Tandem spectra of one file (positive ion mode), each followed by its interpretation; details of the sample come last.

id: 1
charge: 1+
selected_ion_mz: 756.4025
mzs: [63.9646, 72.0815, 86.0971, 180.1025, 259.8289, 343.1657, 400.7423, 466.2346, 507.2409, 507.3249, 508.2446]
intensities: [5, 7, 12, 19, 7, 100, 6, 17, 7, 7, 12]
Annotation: By mass alone: 86.0971 C5H12N+, 72.0815 C4H10N+. Formula: undetermined. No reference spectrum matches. RT 228 s.

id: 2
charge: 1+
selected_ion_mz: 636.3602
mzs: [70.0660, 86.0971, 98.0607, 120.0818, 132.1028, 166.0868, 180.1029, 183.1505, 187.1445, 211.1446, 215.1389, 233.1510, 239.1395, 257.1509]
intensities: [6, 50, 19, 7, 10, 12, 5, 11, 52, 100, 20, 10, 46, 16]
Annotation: By mass alone: 132.1028 C6H14NO2+, 98.0607 C5H8NO+, 86.0971 C5H12N+. Possible markers: 86.0971 (leucine or isoleucine immonium). Formula: undetermined. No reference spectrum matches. RT 214 s.

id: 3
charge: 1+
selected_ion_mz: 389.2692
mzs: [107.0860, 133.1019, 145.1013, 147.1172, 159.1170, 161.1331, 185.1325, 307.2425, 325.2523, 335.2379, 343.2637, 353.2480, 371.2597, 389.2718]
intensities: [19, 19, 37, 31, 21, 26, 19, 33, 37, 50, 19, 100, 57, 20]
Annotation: Composition C24H37O4+; not identified further. Likely class: Steroids and steroid derivatives. This scan alone may not settle the call. (p = 0.98). RT 210 s.
Peak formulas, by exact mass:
  m/z 107.0860 C8H11+
  m/z 133.1019 C10H13+
  m/z 145.1013 C11H13+
  m/z 147.1172 C11H15+
  m/z 159.1170 C12H15+
  m/z 161.1331 C12H17+
  m/z 185.1325 C14H17+
  m/z 307.2425 C23H31+ loss of CH6O4
  m/z 335.2379 C24H31O+ loss of 3 H2O
  m/z 343.2637 C23H35O2+ loss of CH2O2
  m/z 353.2480 C24H33O2+ loss of 2 H2O
  m/z 371.2597 C24H35O3+ loss of H2O
  m/z 389.2718 C24H37O4+ precursor

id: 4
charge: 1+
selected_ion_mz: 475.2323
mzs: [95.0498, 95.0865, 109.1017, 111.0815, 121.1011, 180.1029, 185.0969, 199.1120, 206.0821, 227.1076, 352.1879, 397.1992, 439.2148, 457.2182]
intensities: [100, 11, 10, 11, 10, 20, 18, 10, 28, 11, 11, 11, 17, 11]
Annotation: By mass alone: 121.1011 C9H13+, 109.1017 C8H13+, 95.0865 C7H11+, 95.0498 C6H7O+. Formula: undetermined. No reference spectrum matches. RT 218 s.

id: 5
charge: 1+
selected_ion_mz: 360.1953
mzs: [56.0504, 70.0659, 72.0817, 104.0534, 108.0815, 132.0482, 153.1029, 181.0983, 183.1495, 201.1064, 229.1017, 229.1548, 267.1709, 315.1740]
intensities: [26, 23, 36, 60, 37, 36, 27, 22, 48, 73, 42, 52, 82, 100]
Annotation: Ion C16H30N3O4S+, likely [M+H]+ of C16H29N3O4S; structure open. (p = 0.86). RT 230 s.
Candidates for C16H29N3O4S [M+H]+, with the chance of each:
  Met-Pro-Leu, CSCCC(N)C(=O)N1CCCC1C(=O)NC(CC(C)C)C(=O)O (0.20)
  Met-Pro-Ile, CCC(C)C(NC(=O)C1CCCN1C(=O)C(N)CCSC)C(=O)O (0.17)
  CSCCC(N)C(=O)N1CCC(C(=O)NC(C(=O)O)C(C)C)CC1 (0.05)
  other (0.58)
Peak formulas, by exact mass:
  m/z 56.0504 C3H6N+
  m/z 70.0659 C4H8N+
  m/z 72.0817 C4H10N+
  m/z 104.0534 C4H10NS+
  m/z 108.0815 C7H10N+
  m/z 132.0482 C5H10NOS+
  m/z 153.1029 C8H13N2O+
  m/z 181.0983 C9H13N2O2+ loss of C7H17NO2S
  m/z 183.1495 C10H19N2O+ loss of C6H11NO3S
  m/z 201.1064 C9H17N2OS+ loss of C7H13NO3
  m/z 229.1017 C10H17N2O2S+ loss of C6H13NO2
  m/z 229.1548 C11H21N2O3+ loss of C5H9NOS
  m/z 267.1709 C14H23N2O3+ loss of C2H7NOS
  m/z 315.1740 C15H27N2O3S+ loss of CH3NO

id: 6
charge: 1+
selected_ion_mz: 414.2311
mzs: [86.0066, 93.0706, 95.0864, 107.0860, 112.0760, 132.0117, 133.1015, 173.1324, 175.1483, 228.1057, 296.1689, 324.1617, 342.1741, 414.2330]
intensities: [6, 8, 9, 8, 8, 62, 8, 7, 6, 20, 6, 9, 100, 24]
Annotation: Ion C21H36NO5S+, likely [M+H]+ of C21H35NO5S; structure open. (p = 0.70). RT 223 s.
Peak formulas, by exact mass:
  m/z 86.0066 C3H4NS+
  m/z 93.0706 C7H9+
  m/z 95.0864 C7H11+
  m/z 107.0860 C8H11+
  m/z 112.0760 C6H10NO+
  m/z 132.0117 C4H6NO2S+
  m/z 133.1015 C10H13+
  m/z 173.1324 C13H17+
  m/z 175.1483 C13H19+
  m/z 228.1057 C11H18NO2S+ loss of C10H18O3
  m/z 296.1689 C16H26NO2S+ loss of C5H10O3
  m/z 342.1741 C17H28NO4S+ loss of C4H8O
  m/z 414.2330 C21H36NO5S+ precursor

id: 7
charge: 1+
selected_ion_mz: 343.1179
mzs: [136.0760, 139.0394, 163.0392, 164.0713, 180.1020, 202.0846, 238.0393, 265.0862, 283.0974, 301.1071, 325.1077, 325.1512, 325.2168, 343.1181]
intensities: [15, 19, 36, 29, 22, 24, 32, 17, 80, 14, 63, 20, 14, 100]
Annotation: Neutral losses: H2O to 325.1077, C2H2O to 301.1071, C2H4O2 to 283.0974. By mass alone: 139.0394 C7H7O3+, 136.0760 C8H10NO+. Possible markers: 136.0760 (tyrosine immonium). Formula: undetermined. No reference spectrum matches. RT 214 s.

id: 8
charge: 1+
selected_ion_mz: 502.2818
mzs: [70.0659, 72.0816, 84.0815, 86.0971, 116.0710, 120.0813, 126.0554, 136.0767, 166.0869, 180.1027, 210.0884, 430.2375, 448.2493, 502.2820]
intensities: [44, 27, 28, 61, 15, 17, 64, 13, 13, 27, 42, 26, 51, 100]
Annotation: By mass alone: 136.0767 C8H10NO+, 126.0554 C6H8NO2+, 120.0813 C8H10N+, 116.0710 C5H10NO2+, 86.0971 C5H12N+, 84.0815 C5H10N+, 72.0816 C4H10N+, 70.0659 C4H8N+. Possible markers: 136.0767 (tyrosine immonium), 120.0813 (phenylalanine immonium), 86.0971 (leucine or isoleucine immonium). Formula: undetermined. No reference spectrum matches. RT 185 s.

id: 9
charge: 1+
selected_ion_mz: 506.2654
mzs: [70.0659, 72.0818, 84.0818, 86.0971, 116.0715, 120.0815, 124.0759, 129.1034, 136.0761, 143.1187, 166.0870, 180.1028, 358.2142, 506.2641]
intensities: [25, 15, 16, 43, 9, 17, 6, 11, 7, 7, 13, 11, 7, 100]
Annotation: By mass alone: 166.0870 C9H12NO2+, 143.1187 C7H15N2O+, 136.0761 C8H10NO+, 124.0759 C7H10NO+, 120.0815 C8H10N+, 116.0715 C5H10NO2+, 86.0971 C5H12N+, 70.0659 C4H8N+. Possible markers: 136.0761 (tyrosine immonium), 120.0815 (phenylalanine immonium), 86.0971 (leucine or isoleucine immonium). Ranked ion formulas (unconfirmed): C29H36N3O5+ 0.21. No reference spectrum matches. RT 184 s.

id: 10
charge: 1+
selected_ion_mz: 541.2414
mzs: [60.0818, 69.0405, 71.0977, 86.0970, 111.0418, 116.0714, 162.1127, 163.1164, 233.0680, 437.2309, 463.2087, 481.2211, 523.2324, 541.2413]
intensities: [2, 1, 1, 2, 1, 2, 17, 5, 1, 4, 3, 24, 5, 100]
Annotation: Best ion formula, uncertain: C28H38NaO9+. (p = 0.90). RT 232 s.
Peak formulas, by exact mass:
  m/z 111.0418 C4H8NaO2+
  m/z 437.2309 C25H34NaO5+ loss of C3H4O4
  m/z 481.2211 C26H34NaO7+ loss of C2H4O2
  m/z 523.2324 C28H36NaO8+ loss of H2O
  m/z 541.2413 C28H38NaO9+ precursor

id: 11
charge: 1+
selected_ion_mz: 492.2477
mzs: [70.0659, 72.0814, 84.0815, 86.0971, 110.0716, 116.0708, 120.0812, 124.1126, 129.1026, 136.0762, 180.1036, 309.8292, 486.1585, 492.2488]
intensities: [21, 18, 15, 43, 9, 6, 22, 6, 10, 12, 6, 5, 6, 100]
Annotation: By mass alone: 136.0762 C8H10NO+, 129.1026 C6H13N2O+, 124.1126 C8H14N+, 120.0812 C8H10N+, 116.0708 C5H10NO2+, 110.0716 C5H8N3+, 86.0971 C5H12N+, 84.0815 C5H10N+, 72.0814 C4H10N+, 70.0659 C4H8N+. Possible markers: 136.0762 (tyrosine immonium), 120.0812 (phenylalanine immonium), 110.0716 (histidine immonium). Formula: undetermined. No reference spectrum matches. RT 181 s.

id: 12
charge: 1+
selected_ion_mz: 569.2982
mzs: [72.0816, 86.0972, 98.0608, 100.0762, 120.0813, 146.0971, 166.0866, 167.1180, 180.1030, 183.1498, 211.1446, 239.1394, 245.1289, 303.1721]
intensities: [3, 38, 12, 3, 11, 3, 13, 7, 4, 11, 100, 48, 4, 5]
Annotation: By mass alone: 120.0813 C8H10N+, 98.0608 C5H8NO+, 86.0972 C5H12N+. Possible markers: 86.0972 (leucine or isoleucine immonium). Formula: undetermined. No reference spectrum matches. RT 214 s.

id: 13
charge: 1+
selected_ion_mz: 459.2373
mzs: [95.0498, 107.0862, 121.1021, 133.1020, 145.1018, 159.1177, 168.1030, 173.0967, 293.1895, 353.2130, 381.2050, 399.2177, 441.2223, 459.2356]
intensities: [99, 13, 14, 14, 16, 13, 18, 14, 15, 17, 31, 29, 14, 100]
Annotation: Neutral losses: C2H4O2 to 399.2177. By mass alone: 168.1030 C9H14NO2+, 159.1177 C12H15+, 145.1018 C11H13+, 133.1020 C10H13+, 121.1021 C9H13+, 107.0862 C8H11+, 95.0498 C6H7O+. Formula: undetermined. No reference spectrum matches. RT 231 s.

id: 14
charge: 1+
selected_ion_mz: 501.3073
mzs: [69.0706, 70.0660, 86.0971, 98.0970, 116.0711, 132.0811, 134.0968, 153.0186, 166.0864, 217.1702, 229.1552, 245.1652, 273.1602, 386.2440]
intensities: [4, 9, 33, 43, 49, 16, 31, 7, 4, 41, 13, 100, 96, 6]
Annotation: By mass alone: 134.0968 C9H12N+, 132.0811 C9H10N+, 116.0711 C5H10NO2+, 98.0970 C6H12N+, 86.0971 C5H12N+, 70.0660 C4H8N+. Possible markers: 86.0971 (leucine or isoleucine immonium). Ranked ion formulas (unconfirmed): C27H41N4O5+ 0.10. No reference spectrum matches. RT 213 s.

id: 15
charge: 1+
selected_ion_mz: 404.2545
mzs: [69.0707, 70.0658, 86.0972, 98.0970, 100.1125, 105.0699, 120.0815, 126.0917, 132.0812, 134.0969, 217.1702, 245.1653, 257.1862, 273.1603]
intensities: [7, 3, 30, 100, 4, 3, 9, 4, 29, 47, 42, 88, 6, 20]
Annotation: Ranked ion formulas (unconfirmed): C22H34N3O4+ 0.61. If right, neutral C22H33N3O4, [M+H]+. Under C22H34N3O4+: peaks explained: 273.1603 C16H21N2O2+, 257.1862 C13H25N2O3+, 245.1653 C15H21N2O+, 217.1702 C14H21N2+, 134.0969 C9H12N+, 132.0812 C9H10N+, 126.0917 C7H12NO+, 120.0815 C8H10N+, 98.0970 C6H12N+, 86.0972 C5H12N+, 69.0707 C5H9+. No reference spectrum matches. RT 213 s.

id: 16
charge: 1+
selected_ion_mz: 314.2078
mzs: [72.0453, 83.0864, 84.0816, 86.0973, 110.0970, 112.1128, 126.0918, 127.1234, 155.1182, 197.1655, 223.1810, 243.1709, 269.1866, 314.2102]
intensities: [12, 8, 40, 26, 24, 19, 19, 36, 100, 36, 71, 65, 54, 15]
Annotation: Ion C15H28N3O4+, likely [M+H]+ of C15H27N3O4; structure open. (p = 0.81). RT 190 s.
Peak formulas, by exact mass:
  m/z 72.0453 C3H6NO+
  m/z 83.0864 C6H11+
  m/z 84.0816 C5H10N+
  m/z 86.0973 C5H12N+
  m/z 110.0970 C7H12N+
  m/z 112.1128 C7H14N+
  m/z 126.0918 C7H12NO+ loss of C8H16N2O3
  m/z 127.1234 C7H15N2+ loss of C8H13NO4
  m/z 155.1182 C8H15N2O+ loss of C7H13NO3
  m/z 197.1655 C11H21N2O+ loss of C4H7NO3
  m/z 223.1810 C13H23N2O+ loss of C2H5NO3
  m/z 243.1709 C12H23N2O3+ loss of C3H5NO
  m/z 269.1866 C14H25N2O3+ loss of CH3NO
  m/z 314.2102 C15H28N3O4+ precursor

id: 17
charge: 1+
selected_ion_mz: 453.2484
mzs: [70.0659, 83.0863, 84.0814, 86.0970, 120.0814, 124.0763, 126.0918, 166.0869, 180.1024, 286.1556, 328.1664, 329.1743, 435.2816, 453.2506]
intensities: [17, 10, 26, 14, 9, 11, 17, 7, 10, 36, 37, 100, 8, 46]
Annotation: By mass alone: 166.0869 C9H12NO2+, 126.0918 C7H12NO+, 124.0763 C7H10NO+, 120.0814 C8H10N+, 86.0970 C5H12N+, 84.0814 C5H10N+, 83.0863 C6H11+, 70.0659 C4H8N+. Possible markers: 84.0814 (lysine or pipecolate immonium), 70.0659 (proline immonium). Formula: undetermined. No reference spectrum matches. RT 192 s.

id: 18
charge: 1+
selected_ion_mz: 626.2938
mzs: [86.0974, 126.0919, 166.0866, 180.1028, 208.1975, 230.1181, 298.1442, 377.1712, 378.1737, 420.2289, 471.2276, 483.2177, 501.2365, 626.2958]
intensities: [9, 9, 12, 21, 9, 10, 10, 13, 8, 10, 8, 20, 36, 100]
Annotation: Ion C33H41N5NaO6+, likely [M+Na]+ of C33H41N5O6; structure open. This ion alone may not settle the call. (p = 0.87). RT 221 s.
Peak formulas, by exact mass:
  m/z 86.0974 C5H12N+
  m/z 126.0919 C7H12NO+
  m/z 166.0866 C9H12NO2+
  m/z 180.1028 C10H14NO2+
  m/z 230.1181 C14H16NO2+
  m/z 298.1442 C18H20NO3+
  m/z 377.1712 C19H25N2O6+
  m/z 420.2289 C25H30N3O3+
  m/z 501.2365 C28H34N2NaO5+ loss of C5H7N3O
  m/z 626.2958 C33H41N5NaO6+ precursor

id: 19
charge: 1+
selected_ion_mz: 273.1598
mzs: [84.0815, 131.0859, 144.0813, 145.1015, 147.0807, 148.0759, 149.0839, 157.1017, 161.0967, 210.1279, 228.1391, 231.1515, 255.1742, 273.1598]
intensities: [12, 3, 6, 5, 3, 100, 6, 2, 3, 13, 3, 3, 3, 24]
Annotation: Best ion formula, uncertain: C16H21N2O2+. This scan alone may not settle the call. (p = 0.71). RT 195 s.
Peak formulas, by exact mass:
  m/z 84.0815 C5H10N+ loss of C11H11NO2
  m/z 144.0813 C10H10N+ loss of C6H11NO2
  m/z 145.1015 C11H13+ loss of C5H8N2O2
  m/z 148.0759 C9H10NO+ loss of C7H11NO
  m/z 210.1279 C15H16N+ loss of CH5NO2
  m/z 273.1598 C16H21N2O2+ precursor

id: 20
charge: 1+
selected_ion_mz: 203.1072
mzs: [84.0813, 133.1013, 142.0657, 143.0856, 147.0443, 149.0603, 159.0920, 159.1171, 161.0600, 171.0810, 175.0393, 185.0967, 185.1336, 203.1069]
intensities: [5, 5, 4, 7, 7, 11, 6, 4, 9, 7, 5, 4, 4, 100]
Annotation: Neutral losses: CH4O to 171.0810, C3H6 to 161.0600, C4H8 to 147.0443, C2H4O2 to 143.0856. By mass alone: 159.1171 C12H15+, 159.0920 C10H11N2+, 143.0856 C11H11+, 142.0657 C10H8N+, 133.1013 C10H13+, 84.0813 C5H10N+. Possible markers: 159.0920 (tryptophan immonium), 84.0813 (lysine or pipecolate immonium). Formula: undetermined. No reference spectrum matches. RT 197 s.

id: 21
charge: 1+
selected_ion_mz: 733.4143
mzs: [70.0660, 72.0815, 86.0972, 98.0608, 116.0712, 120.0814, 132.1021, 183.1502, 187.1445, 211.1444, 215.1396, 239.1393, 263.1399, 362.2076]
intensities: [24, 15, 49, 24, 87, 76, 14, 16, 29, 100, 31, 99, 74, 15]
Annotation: By mass alone: 132.1021 C6H14NO2+, 120.0814 C8H10N+, 116.0712 C5H10NO2+, 98.0608 C5H8NO+, 86.0972 C5H12N+, 72.0815 C4H10N+, 70.0660 C4H8N+. Possible markers: 120.0814 (phenylalanine immonium), 86.0972 (leucine or isoleucine immonium), 70.0660 (proline immonium). Formula: undetermined. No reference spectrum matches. RT 214 s.

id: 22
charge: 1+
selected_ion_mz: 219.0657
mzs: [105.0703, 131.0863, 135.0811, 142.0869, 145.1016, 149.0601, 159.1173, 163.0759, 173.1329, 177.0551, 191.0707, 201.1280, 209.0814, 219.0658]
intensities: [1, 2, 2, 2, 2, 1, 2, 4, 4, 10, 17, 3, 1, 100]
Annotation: Best ion formula, uncertain: C12H11O4+. This scan alone may not settle the call. (p = 0.69). RT 188 s.
Peak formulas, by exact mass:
  m/z 105.0703 C8H9+ loss of C4H2O4
  m/z 131.0863 C10H11+ loss of C2O4
  m/z 135.0811 C9H11O+ loss of C3O3
  m/z 149.0601 C9H9O2+ loss of C3H2O2
  m/z 163.0759 C10H11O2+ loss of C2O2
  m/z 177.0551 C10H9O3+ loss of C2H2O
  m/z 191.0707 C11H11O3+ loss of CO
  m/z 219.0658 C12H11O4+ precursor

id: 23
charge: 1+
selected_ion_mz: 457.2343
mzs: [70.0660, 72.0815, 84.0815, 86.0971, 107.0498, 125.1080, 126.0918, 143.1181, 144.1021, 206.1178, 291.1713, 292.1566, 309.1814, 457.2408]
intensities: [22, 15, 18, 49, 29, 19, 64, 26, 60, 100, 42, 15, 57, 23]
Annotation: Best ion formula, uncertain: C25H33N2O6+. (p = 0.50). RT 182 s.
Candidates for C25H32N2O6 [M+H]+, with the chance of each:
  O=C(O)CCCN(CCCNC(=O)CCc1ccc(O)cc1)C(=O)CCc1ccc(O)cc1 (in silico) (0.12)
  other (0.88)
Peak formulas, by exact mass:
  m/z 70.0660 C4H8N+
  m/z 72.0815 C4H10N+
  m/z 84.0815 C5H10N+
  m/z 86.0971 C5H12N+
  m/z 107.0498 C7H7O+
  m/z 125.1080 C7H13N2+
  m/z 126.0918 C7H12NO+
  m/z 143.1181 C7H15N2O+
  m/z 144.1021 C7H14NO2+
  m/z 206.1178 C12H16NO2+
  m/z 291.1713 C16H23N2O3+ loss of C9H10O3
  m/z 309.1814 C16H25N2O4+ loss of C9H8O2

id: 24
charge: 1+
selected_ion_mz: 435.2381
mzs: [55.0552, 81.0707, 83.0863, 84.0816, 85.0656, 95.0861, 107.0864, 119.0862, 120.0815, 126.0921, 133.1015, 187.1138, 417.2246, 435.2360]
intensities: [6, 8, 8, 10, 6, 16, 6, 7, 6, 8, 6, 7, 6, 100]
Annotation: By mass alone: 133.1015 C10H13+, 126.0921 C7H12NO+, 120.0815 C8H10N+, 119.0862 C9H11+, 107.0864 C8H11+, 95.0861 C7H11+, 85.0656 C5H9O+, 84.0816 C5H10N+, 83.0863 C6H11+, 81.0707 C6H9+. Possible markers: 120.0815 (phenylalanine immonium), 84.0816 (lysine or pipecolate immonium). Formula: undetermined. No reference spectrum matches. RT 228 s.

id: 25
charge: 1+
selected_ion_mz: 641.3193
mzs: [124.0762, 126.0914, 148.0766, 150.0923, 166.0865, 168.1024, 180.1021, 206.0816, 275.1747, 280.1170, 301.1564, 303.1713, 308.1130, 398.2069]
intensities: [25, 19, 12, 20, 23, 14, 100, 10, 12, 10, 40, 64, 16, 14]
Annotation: By mass alone: 150.0923 C9H12NO+, 126.0914 C7H12NO+, 124.0762 C7H10NO+. Formula: undetermined. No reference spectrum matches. RT 222 s.

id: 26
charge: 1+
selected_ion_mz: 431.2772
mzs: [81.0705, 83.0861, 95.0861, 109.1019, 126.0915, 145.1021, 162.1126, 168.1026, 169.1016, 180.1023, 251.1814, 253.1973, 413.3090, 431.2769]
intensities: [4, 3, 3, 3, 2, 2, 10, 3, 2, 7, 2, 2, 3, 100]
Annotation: By mass alone: 169.1016 C13H13+, 145.1021 C11H13+, 126.0915 C7H12NO+, 109.1019 C8H13+, 95.0861 C7H11+, 83.0861 C6H11+, 81.0705 C6H9+. Formula: undetermined. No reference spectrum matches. RT 225 s.

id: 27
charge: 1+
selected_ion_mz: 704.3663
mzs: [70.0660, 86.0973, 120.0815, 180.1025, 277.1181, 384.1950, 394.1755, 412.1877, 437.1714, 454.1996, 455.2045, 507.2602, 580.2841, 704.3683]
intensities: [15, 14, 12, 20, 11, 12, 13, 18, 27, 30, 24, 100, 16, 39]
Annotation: By mass alone: 120.0815 C8H10N+, 86.0973 C5H12N+, 70.0660 C4H8N+. Formula: undetermined. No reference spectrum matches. RT 215 s.

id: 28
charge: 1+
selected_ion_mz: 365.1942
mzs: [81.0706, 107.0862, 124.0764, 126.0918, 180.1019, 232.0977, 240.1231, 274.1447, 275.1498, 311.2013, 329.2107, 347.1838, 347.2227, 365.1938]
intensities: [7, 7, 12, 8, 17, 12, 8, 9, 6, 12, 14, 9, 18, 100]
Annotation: Neutral losses: H2O to 347.1838. By mass alone: 126.0918 C7H12NO+, 124.0764 C7H10NO+, 107.0862 C8H11+, 81.0706 C6H9+. Formula: undetermined. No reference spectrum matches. RT 215 s.

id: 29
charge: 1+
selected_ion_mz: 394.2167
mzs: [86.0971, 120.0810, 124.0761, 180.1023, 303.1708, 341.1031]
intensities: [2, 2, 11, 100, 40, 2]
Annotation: Ranked ion formulas (unconfirmed): C20H32N3O3S+ 0.67. If right, neutral C20H31N3O3S, [M+H]+. Under C20H32N3O3S+: assigned ions: 303.1708 C17H23N2O3+, 180.1023 C10H14NO2+, 124.0761 C7H10NO+. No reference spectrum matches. RT 181 s.

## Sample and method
Organism or sample type: Homo sapiens
Acquired on: Q Exactive
Study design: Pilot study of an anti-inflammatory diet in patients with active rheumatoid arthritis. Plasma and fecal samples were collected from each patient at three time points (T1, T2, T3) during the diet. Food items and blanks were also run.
Sample: method: C18 reverse phase, ESI positive, Q Exactive; treatment: anti-inflammatory diet; extract: methanol-water (1:1); clinical group: rheumatoid arthritis; material: feces; time: visit T2
Study: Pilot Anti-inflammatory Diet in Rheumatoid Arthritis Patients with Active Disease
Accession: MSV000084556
